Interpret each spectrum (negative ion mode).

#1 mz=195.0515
59.014 <100> C2H3O2-; 71.014 <10> C3H3O2-; 75.009 <82> C2H3O3-; 75.070 <6>; 87.009 <6> C3H3O3-; 94.085 <6>;
99.009 <28> C4H3O3- loss of C2H8O4; 121.985 <6>; 129.020 <36> C5H5O4- loss of CH6O3; 130.995 <7>; 178.973 <6>; 195.052 <48> C6H11O7- precursor
Best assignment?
[M-H]- of C6H12O7; probably Gluconic acid, O=C(O)C(O)C(O)C(O)C(O)CO or a near isomer. Class: Organooxygen compounds. Eluted at 635 s. CE 40.
Candidates for C6H12O7 [M-H]-, with the chance of each: Gluconic acid, O=C(O)C(O)C(O)C(O)C(O)CO 75%; 1-(dioxiran-3-yl)pentane-1,2,3,4,5-pentol, OCC(O)C(O)C(O)C(O)C1OO1 4%; 2,3,4,4,6-pentahydroxyhexanoic acid, O=C(O)C(O)C(O)C(O)(O)CCO 4%; other 17%

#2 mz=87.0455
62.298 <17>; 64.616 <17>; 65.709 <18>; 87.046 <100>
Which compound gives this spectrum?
Tentative composition C4H7O2-. May be an in-source fragment. The spectrum may be mixed. Eluted at 206 s. CE 40.

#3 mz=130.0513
61.988 <76>; 84.885 <40>; 88.041 <100> C3H6NO2- loss of C2H2O
Which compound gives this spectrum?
Tentative composition C5H8NO3-. The spectrum may be mixed. Eluted at 294 s. CE 40.

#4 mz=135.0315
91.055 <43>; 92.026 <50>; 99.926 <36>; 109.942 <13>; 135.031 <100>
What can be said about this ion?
The ion is C5H3N4O-. The spectrum may be mixed. Eluted at 389 s. CE 40.

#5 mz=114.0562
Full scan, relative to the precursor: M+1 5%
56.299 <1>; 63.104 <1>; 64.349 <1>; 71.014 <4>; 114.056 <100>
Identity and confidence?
The ion is C5H8NO2-. This scan alone may not settle the call. Eluted at 1050 s. CE 40.

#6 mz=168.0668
78.960 <24>; 86.970 <6>; 87.009 <10> C3H3O3- loss of C5H7N; 90.944 <5>; 98.025 <7> C4H4NO2- loss of C4H6O; 100.040 <100> C4H6NO2- loss of C4H4O;
112.041 <17> C5H6NO2- loss of C3H4O; 122.061 <15> C7H8NO- loss of CH2O2; 140.033 <17>; 150.056 <41> C8H8NO2- loss of H2O; 166.051 <5>; 168.067 <17> C8H10NO3- precursor
Best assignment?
Tentative composition C8H10NO3-. This spectrum alone may not be enough to confirm it. The spectrum may be mixed. Eluted at 681 s. CE 40.

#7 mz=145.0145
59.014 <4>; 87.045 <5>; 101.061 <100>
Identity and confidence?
The ion is C5H5O5-. Some main peaks are unassigned, so the spectrum may be mixed. The spectrum may be mixed. Eluted at 360 s. CE 40.

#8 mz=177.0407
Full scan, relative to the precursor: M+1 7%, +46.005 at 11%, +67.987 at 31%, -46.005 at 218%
57.034 <12> C3H5O-; 59.014 <37> C2H3O2-; 71.050 <20> C4H7O-; 72.993 <12> C2HO3-; 73.030 <14> C3H5O2-; 75.009 <12> C2H3O3-;
78.959 <15>; 85.030 <18> C4H5O2- loss of C2H4O4; 87.009 <37> C3H3O3- loss of C3H6O3; 87.046 <11> C4H7O2- loss of C2H2O4; 97.030 <26> C5H5O2- loss of CH4O4; 101.024 <22> C4H5O3- loss of C2H4O3;
115.040 <87> C5H7O3- loss of CH2O3; 131.035 <9> C5H7O4- loss of CH2O2; 133.051 <9> C5H9O4- loss of CO2; 156.943 <100>; 159.030 <37> C6H7O5- loss of H2O; 177.041 <51> C6H9O6- precursor
What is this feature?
Tentative composition C6H9O6-. This ion alone may not settle the call. Eluted at 752 s. CE 40.

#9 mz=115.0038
59.014 <12> C2H3O2- loss of C2O2; 64.972 <5>; 71.014 <100> C3H3O2- loss of CO2; 71.050 <62>; 115.004 <12> C4H3O4- precursor
Which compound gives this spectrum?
Tentatively Fumaric acid, O=C(O)C=CC(=O)O or a related isomer (C4H4O4, [M-H]-). The spectrum may be mixed. Eluted at 862 s. CE 40.
Candidates for C4H4O4 [M-H]-, with the chance of each: Fumaric acid, O=C(O)C=CC(=O)O 33%; other 67%

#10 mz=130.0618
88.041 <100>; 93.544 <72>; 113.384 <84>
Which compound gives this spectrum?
Tentative composition C4H8N3O2-. This ion alone may not settle the call. Eluted at 648 s. CE 40.

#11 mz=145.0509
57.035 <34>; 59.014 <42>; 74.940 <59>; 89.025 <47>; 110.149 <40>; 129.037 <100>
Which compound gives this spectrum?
The ion is C6H9O4-. Some main peaks are unassigned, so the spectrum may be mixed. The spectrum may be mixed. Eluted at 428 s. CE 40.

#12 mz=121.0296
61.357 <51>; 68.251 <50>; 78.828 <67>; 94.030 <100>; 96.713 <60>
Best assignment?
Tentative composition C7H5O2-. May be an in-source fragment. Some main peaks are unassigned, so the spectrum may be mixed. Eluted at 559 s. CE 40.

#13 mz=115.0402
53.922 <7>; 71.014 <100> C3H3O2- loss of C2H4O; 71.050 <61> C4H7O- loss of CO2; 73.041 <14>; 73.099 <8>; 97.029 <17> C5H5O2- loss of H2O;
97.932 <11>; 115.040 <71> C5H7O3- precursor
Which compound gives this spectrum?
Ion C5H7O3-, likely [M-H]- of C5H8O3; structure open. This scan alone may not settle the call. The spectrum may be mixed. Eluted at 771 s. CE 40.
Candidates for C5H8O3 [M-H]-, with the chance of each: Levulinic acid, CC(=O)CCC(=O)O 23%; 3-hydroxycyclobutane-1-carboxylic acid, O=C(O)C1CC(O)C1 10%; 5-oxopentanoate, O=CCCCC(=O)O 8%; other 59%

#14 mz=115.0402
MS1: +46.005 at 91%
59.014 <9> C2H3O2- acetate or sugar cross-ring ion; 71.014 <5> C3H3O2- loss of C2H4O; 71.050 <100> C4H7O- loss of CO2; 72.046 <13>; 73.041 <6>; 74.001 <3>;
74.025 <29>; 97.030 <11> C5H5O2- loss of H2O; 98.025 <14>; 115.040 <78> C5H7O3- precursor
Identity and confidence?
Likely 5-oxopentanoate, O=CCCCC(=O)O (C5H8O3, [M-H]-). Class: Fatty Acyls. Eluted at 513 s. CE 40.
Candidates for C5H8O3 [M-H]-, with the chance of each: 5-oxopentanoate, O=CCCCC(=O)O 72%; Levulinic acid, CC(=O)CCC(=O)O 4%; other 24%

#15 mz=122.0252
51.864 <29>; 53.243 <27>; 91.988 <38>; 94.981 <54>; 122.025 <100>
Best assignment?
Tentative composition C6H4NO2-. This scan alone may not settle the call. Some main peaks are unassigned, so the spectrum may be mixed. Eluted at 578 s. CE 40.

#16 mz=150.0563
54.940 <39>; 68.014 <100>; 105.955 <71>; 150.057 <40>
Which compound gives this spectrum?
The ion is C8H8NO2-. Eluted at 611 s. CE 40.

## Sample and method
Organism: Mus musculus
Mass spectrometer: Thermo Q Exactive Plus Orbitrap
Study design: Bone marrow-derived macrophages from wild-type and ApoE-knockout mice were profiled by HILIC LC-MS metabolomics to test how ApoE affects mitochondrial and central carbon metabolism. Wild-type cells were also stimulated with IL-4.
Material: bone marrow-derived macrophages
Treatment: untreated
Genotype: wild type
This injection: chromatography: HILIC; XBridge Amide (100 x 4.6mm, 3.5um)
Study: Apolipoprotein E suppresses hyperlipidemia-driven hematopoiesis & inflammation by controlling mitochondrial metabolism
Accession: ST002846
